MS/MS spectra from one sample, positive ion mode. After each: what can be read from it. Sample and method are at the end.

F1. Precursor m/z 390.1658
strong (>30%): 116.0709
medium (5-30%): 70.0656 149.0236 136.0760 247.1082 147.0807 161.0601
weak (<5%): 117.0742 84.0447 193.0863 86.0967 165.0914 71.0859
Low-mass fragments fit 136.0760 C8H10NO+, 116.0709 C5H10NO2+, 70.0656 C4H8N+. Possible markers: 70.0656 (proline immonium). Ranked ion formulas (unconfirmed): C15H30NNaO7P+ (96% of fragment height). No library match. tR 2.2 min.

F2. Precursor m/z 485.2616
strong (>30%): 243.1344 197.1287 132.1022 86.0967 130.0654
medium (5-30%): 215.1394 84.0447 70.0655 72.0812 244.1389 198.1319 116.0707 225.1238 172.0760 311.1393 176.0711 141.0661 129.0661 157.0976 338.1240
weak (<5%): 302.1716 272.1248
Best ion formula, uncertain: C22H37N4O8+. Confidence 0.90. tR 2.2 min.
Annotated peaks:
  m/z 70.0655 C4H8N+
  m/z 72.0812 C4H10N+
  m/z 84.0447 C4H6NO+
  m/z 86.0967 C5H12N+
  m/z 116.0707 C5H10NO2+
  m/z 129.0661 C5H9N2O2+
  m/z 130.0654 C9H8N+
  m/z 132.1022 C6H14NO2+
  m/z 141.0661 C6H9N2O2+
  m/z 157.0976 C7H13N2O2+
  m/z 172.0760 C11H10NO+
  m/z 176.0711 C10H10NO2+
  m/z 197.1287 C10H17N2O2+
  m/z 215.1394 C10H19N2O3+
  m/z 225.1238 C11H17N2O3+
  m/z 243.1344 C11H19N2O4+
  m/z 272.1248 C11H18N3O5+
  m/z 302.1716 C13H24N3O5+
  m/z 338.1240 C16H20NO7+

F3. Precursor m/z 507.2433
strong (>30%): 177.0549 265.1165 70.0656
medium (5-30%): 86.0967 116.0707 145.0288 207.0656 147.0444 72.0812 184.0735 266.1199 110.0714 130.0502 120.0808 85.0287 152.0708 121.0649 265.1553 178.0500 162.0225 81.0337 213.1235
Best ion formula, uncertain: C22H36N4NaO8+. This ion alone may not settle the call. Confidence 0.88. tR 2.2 min.
Annotated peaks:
  m/z 70.0656 C4H8N+
  m/z 72.0812 C4H10N+
  m/z 81.0337 C5H5O+
  m/z 85.0287 C4H5O2+
  m/z 86.0967 C5H12N+
  m/z 110.0714 C5H8N3+
  m/z 116.0707 C5H10NO2+
  m/z 120.0808 C8H10N+
  m/z 121.0649 C8H9O+
  m/z 130.0502 C5H8NO3+
  m/z 145.0288 C9H5O2+
  m/z 147.0444 C9H7O2+
  m/z 152.0708 C8H10NO2+
  m/z 177.0549 C10H9O3+
  m/z 178.0500 C9H8NO3+
  m/z 184.0735 C10H11NNaO+
  m/z 207.0656 C11H11O4+
  m/z 213.1235 C10H17N2O3+
  m/z 265.1165 C11H18N2NaO4+
  m/z 265.1553 C14H21N2O3+

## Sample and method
Species: Mus musculus
Instrument: Q Exactive
Preparation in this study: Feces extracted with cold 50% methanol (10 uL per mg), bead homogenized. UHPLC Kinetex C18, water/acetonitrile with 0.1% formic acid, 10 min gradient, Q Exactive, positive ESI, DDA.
Method: C18 positive mode DDA Q Exactive
Material: feces
Study: Maternal Infant Mouse Antibiotics
Repository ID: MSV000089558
